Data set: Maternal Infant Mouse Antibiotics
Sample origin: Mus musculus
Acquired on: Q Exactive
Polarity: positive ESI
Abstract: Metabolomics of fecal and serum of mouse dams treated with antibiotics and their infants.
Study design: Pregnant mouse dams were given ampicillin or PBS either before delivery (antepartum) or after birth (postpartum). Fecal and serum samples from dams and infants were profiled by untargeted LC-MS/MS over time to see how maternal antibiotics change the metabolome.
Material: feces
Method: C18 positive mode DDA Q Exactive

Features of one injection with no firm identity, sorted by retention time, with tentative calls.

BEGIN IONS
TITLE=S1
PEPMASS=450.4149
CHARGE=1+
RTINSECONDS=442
57.070 100 C4H9+
59.050 63 C3H7O+
69.070 16 C5H9+
71.086 91 C5H11+
81.070 9 C6H9+
83.086 18 C6H11+
85.101 67 C6H13+
89.060 37
95.086 13 C7H11+
97.101 9 C7H13+
99.117 14 C7H15+
109.101 13 C8H13+
117.091 23 C6H13O2+
123.081 10 C8H11O+
125.060 11 C7H9O2+
133.086 20
239.149 26
403.358 10
END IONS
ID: Likely formula C25H52O5 ([M+NH4]+, ion C25H56NO5+).
Structure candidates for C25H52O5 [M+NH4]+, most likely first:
  CCCCCCCCCCCCCOCC(C)OCC(C)OCC(C)OCC(C)O (in silico), p=19%
  none of these, p=81%

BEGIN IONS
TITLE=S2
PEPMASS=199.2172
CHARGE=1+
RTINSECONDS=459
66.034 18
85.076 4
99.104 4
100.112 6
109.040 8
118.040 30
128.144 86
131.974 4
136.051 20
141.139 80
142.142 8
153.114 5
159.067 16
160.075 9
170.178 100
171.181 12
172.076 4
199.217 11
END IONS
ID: Candidate ion formulas, none certain: C12H27N2+ (51% of fragment height). If right, neutral C12H26N2, [M+H]+. Assuming C12H27N2+: fragment formulas: 141.139 C8H17N2+, 128.144 C8H18N+, 100.112 C6H14N+, 85.076 C4H9N2+.

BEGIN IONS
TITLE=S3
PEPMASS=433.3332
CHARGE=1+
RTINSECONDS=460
57.070 54 C4H9+
58.074 2
71.086 100 C5H11+
72.089 7
81.070 2
85.101 71 C6H13+
86.105 4
91.891 2
95.086 3
109.101 3
119.086 5 C9H11+
123.080 3
149.024 62 C8H5O3+
150.027 5
167.034 2
167.071 2
214.986 2
229.002 5
END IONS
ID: Likely formula C27H44O4 ([M+H]+, ion C27H45O4+). Likely class: Benzene and substituted derivatives.
Structure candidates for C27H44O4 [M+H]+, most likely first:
  CC(C)CCCCCCCOC(=O)c1ccccc1C(=O)OCCCCCCC(C)C, p=14%
  2-O-decyl 1-O-nonyl benzene-1,2-dicarboxylate, CCCCCCCCCCOC(=O)c1ccccc1C(=O)OCCCCCCCCC, p=9%
  none of these, p=77%

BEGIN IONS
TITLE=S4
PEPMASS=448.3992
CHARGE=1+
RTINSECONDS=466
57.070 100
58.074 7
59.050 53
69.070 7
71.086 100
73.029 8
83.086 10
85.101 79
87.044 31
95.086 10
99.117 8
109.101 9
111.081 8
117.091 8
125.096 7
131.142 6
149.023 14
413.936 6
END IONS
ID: Candidate ion formulas, none certain: C25H54NO5+ (88% of fragment height). By mass alone: 125.096 C8H13O+, 117.091 C6H13O2+, 111.081 C7H11O+, 109.101 C8H13+, 99.117 C7H15+, 95.086 C7H11+, 87.044 C4H7O2+, 85.101 C6H13+, 83.086 C6H11+, 73.029 C3H5O2+, 71.086 C5H11+, 69.070 C5H9+, 59.050 C3H7O+, 57.070 C4H9+.

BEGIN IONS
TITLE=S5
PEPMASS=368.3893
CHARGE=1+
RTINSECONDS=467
57.070 6 C4H9+
60.045 100 C2H6NO+
71.086 10 C5H11+
81.070 4 C6H9+
85.029 3
88.076 4 C4H10NO+
91.892 9
95.086 5 C7H11+
97.065 5 C6H9O+
122.025 3
199.965 8
205.855 3
210.918 4
216.821 3
284.296 19 C18H38NO+ (loss of C6H12)
285.299 14
327.946 4
368.389 46 C24H50NO+ (precursor)
END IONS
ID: Tentative composition C24H50NO+.

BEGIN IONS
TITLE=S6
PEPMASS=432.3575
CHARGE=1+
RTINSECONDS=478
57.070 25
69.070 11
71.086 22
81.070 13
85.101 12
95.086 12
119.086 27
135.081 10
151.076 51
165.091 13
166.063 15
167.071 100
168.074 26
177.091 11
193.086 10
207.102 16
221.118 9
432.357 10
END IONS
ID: By mass alone: 167.071 C9H11O3+, 151.076 C9H11O2+, 135.081 C9H11O+, 119.086 C9H11+, 95.086 C7H11+, 85.101 C6H13+, 81.070 C6H9+, 71.086 C5H11+, 69.070 C5H9+, 57.070 C4H9+.

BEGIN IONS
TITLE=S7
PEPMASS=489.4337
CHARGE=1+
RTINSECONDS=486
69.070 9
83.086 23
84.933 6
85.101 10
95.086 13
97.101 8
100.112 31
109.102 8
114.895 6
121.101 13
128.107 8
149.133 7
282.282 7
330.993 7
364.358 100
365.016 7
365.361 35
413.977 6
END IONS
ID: By mass alone: 149.133 C11H17+, 128.107 C7H14NO+, 121.101 C9H13+, 109.102 C8H13+, 100.112 C6H14N+, 97.101 C7H13+, 95.086 C7H11+, 85.101 C6H13+, 83.086 C6H11+, 69.070 C5H9+.

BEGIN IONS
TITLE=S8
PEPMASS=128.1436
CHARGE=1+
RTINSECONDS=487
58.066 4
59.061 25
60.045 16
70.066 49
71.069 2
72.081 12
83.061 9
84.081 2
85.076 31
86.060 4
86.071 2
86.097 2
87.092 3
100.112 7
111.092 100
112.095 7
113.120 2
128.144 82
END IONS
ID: Likely formula C8H17N ([M+H]+, ion C8H18N+). Some main peaks are unassigned, so the spectrum may be mixed.

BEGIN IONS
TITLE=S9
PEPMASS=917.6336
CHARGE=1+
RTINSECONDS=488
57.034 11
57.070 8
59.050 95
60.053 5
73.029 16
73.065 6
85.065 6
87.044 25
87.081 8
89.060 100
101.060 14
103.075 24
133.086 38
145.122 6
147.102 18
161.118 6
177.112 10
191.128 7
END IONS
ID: By mass alone: 161.118 C8H17O3+, 147.102 C7H15O3+, 145.122 C8H17O2+, 133.086 C6H13O3+, 103.075 C5H11O2+, 101.060 C5H9O2+, 89.060 C4H9O2+, 87.081 C5H11O+, 87.044 C4H7O2+, 85.065 C5H9O+, 73.065 C4H9O+, 73.029 C3H5O2+, 59.050 C3H7O+, 57.070 C4H9+, 57.034 C3H5O+.

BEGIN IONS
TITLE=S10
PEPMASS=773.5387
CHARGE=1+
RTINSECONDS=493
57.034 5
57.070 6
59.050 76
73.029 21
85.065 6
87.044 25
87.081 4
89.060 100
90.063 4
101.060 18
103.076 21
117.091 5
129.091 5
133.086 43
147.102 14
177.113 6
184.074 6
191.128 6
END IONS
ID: By mass alone: 147.102 C7H15O3+, 133.086 C6H13O3+, 103.076 C5H11O2+, 101.060 C5H9O2+, 89.060 C4H9O2+, 87.044 C4H7O2+, 85.065 C5H9O+, 73.029 C3H5O2+, 59.050 C3H7O+, 57.070 C4H9+, 57.034 C3H5O+.

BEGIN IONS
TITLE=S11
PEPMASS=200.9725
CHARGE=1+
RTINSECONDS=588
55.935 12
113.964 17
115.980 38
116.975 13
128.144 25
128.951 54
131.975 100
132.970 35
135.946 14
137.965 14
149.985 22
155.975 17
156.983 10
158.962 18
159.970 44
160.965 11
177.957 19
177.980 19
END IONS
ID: Reads as inorganic or metal-containing ion.
